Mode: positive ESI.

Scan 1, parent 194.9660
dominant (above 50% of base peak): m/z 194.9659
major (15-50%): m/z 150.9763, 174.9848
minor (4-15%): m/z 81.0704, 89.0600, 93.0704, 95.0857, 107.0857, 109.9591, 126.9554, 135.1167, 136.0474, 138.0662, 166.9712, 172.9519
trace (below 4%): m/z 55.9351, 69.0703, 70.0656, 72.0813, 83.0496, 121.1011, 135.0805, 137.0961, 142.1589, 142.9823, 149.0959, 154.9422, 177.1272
Losses from the precursor: CO to 166.9712, CO2 to 150.9763. No formula scored well. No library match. Retention time: 253 s.

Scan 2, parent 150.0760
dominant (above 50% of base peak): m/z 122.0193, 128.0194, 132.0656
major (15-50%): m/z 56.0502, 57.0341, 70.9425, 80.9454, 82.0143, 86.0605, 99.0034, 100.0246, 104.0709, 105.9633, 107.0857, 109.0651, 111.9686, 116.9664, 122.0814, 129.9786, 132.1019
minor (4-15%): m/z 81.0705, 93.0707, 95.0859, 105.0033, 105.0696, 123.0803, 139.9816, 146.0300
Losses from the precursor: H2O to 132.0656, CO to 122.0814, CH2O2 to 104.0709, CH2O2 + H2O to 86.0605. Ion C5H12NO4+, likely [M+H]+ of C5H11NO4; structure open. Much of the strong signal is not assigned to this ion. Retention time: 249 s.

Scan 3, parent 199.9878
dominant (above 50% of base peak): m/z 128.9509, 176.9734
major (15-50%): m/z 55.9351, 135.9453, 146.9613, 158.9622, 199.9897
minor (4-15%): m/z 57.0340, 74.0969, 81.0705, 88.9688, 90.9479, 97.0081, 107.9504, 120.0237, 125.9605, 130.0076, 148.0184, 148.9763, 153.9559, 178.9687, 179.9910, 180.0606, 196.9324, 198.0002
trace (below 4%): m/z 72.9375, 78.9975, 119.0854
Reads as inorganic or metal-containing ion. Retention time: 254 s.

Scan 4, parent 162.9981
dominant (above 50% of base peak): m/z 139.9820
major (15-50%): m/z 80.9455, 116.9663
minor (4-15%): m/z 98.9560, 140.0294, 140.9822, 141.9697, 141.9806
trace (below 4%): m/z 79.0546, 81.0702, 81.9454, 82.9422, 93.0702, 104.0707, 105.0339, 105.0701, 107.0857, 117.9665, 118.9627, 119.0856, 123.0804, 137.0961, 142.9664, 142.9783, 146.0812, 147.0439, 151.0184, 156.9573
Reads as inorganic or metal-containing ion. Retention time: 248 s.

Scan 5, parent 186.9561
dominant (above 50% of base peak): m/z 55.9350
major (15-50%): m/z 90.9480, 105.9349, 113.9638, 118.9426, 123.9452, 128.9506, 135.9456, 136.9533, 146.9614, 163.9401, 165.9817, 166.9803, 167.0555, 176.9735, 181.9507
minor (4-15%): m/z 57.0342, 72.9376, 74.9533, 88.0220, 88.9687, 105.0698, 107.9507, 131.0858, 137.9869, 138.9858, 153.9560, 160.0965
Reads as inorganic or metal-containing ion. Retention time: 250 s.

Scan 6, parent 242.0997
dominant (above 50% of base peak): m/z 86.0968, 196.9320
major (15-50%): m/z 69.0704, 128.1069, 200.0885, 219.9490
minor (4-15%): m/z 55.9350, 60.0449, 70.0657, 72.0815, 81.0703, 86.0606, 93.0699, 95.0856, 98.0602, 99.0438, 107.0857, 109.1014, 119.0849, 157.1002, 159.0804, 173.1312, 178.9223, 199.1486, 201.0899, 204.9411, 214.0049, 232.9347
Best ion formula, uncertain: C9H17NNaO5+. The call may need more than this one scan. Retention time: 251 s.

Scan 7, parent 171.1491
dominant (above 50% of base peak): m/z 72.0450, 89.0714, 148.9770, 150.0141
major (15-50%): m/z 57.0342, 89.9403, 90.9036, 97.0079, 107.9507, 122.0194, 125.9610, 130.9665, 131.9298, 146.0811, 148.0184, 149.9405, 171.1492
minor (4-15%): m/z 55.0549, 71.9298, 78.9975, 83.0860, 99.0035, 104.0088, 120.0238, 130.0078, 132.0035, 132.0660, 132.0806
The ion is C9H19N2O+. Much of the strong signal is not assigned to this ion. Retention time: 252 s.

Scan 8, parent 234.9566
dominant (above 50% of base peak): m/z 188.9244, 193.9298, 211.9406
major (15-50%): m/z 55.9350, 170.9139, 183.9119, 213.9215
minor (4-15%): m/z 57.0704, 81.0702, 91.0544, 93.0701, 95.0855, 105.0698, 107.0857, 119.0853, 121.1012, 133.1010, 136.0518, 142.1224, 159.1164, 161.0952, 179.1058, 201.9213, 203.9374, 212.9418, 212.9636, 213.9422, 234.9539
Probably not a sample metabolite as such: iron adduct ion, FeC5H8N2O3Cl+. Retention time: 254 s.

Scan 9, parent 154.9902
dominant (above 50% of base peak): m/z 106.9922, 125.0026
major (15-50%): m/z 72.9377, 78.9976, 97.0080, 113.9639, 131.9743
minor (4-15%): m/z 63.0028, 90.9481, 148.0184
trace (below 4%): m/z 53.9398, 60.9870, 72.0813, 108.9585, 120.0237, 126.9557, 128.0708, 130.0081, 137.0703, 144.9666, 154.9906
Probably not a sample metabolite as such: iron adduct ion, FeC4H7N2O+. A better scan would help confirm this. Retention time: 252 s.

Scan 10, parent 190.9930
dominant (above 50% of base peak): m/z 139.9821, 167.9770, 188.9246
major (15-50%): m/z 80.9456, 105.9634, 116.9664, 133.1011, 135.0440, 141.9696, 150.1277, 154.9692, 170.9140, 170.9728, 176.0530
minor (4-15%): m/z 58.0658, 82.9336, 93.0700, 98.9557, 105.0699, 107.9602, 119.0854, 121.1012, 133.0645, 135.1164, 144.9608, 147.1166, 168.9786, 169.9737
Reads as inorganic or metal-containing ion. A better scan would help confirm this. Retention time: 249 s.

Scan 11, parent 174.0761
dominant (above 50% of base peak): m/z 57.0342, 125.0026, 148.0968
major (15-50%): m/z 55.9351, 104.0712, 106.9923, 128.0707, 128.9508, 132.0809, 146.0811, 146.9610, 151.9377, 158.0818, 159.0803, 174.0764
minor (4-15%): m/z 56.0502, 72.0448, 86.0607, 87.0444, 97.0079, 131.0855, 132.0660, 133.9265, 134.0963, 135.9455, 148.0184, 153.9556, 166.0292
Losses from the precursor: CO to 146.0811, C2H2O to 132.0660, CH2O2 to 128.0707. Best ion formula, uncertain: C7H12NO4+. Retention time: 254 s.

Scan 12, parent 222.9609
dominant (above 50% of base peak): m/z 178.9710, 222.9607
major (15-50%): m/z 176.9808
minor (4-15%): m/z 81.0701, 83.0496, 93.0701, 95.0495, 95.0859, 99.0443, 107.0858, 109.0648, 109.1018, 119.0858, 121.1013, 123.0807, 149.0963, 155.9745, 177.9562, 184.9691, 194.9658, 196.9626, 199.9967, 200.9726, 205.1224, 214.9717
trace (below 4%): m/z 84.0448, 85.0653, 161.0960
Losses from the precursor: CO2 to 178.9710. No formula scored well. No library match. Retention time: 254 s.

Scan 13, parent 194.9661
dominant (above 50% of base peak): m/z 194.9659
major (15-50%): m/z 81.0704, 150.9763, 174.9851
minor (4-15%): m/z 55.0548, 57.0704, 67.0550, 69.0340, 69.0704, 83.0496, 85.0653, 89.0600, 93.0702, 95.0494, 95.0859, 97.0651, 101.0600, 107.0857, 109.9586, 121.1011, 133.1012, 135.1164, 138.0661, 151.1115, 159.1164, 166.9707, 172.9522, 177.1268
Losses from the precursor: CO to 166.9707, CO2 to 150.9763. No formula scored well. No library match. Retention time: 247 s.

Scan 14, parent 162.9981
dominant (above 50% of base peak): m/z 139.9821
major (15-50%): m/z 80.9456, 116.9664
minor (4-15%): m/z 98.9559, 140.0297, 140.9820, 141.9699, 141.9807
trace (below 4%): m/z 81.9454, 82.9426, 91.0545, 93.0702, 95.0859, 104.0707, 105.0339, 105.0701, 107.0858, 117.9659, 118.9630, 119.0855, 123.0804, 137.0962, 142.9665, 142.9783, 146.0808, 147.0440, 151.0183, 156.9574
Reads as inorganic or metal-containing ion. Retention time: 253 s.

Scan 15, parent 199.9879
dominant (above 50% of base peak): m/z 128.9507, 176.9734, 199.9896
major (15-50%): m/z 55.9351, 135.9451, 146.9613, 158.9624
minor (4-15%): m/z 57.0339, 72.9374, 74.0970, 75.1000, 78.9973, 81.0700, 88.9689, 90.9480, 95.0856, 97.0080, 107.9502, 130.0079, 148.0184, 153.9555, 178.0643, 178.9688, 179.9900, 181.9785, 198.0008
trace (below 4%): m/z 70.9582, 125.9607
Reads as inorganic or metal-containing ion. Retention time: 248 s.

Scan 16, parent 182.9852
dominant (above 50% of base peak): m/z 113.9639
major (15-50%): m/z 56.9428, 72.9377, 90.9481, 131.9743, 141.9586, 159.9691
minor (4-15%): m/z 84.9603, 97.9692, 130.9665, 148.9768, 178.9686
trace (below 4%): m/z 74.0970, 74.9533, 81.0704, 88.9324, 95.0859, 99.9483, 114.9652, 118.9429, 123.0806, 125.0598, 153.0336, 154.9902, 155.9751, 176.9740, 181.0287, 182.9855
Reads as inorganic or metal-containing ion. Retention time: 254 s.

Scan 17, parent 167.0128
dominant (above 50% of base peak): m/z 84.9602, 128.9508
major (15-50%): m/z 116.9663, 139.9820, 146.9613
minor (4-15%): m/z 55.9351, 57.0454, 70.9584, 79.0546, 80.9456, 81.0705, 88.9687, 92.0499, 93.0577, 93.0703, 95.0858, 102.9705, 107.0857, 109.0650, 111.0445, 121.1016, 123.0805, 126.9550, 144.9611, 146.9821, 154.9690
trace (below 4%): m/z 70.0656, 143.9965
Reads as inorganic or metal-containing ion. A better scan would help confirm this. Retention time: 251 s.

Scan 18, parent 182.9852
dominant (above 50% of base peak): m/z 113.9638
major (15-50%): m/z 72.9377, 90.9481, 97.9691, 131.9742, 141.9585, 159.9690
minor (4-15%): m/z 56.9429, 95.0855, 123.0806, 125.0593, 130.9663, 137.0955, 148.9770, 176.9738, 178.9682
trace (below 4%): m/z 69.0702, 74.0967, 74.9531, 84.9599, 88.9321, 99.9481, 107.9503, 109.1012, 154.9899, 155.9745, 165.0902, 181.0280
Reads as inorganic or metal-containing ion. Retention time: 248 s.

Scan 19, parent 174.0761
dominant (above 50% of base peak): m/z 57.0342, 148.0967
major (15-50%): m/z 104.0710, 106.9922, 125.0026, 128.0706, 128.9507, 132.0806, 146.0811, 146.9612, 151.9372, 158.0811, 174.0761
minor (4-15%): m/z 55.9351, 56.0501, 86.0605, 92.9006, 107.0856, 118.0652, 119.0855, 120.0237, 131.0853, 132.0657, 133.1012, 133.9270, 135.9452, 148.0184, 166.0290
Losses from the precursor: CO to 146.0811, C2H2O to 132.0657, CH2O2 to 128.0706. Best ion formula, uncertain: C7H12NO4+. Retention time: 248 s.

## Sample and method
Source given for the study: environmental samples
MS platform: Q Exactive HF
Preparation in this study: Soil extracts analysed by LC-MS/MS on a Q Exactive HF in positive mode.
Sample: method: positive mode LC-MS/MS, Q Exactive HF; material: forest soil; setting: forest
Data set: Tuebingen Forest Soil Meta-Metabolome
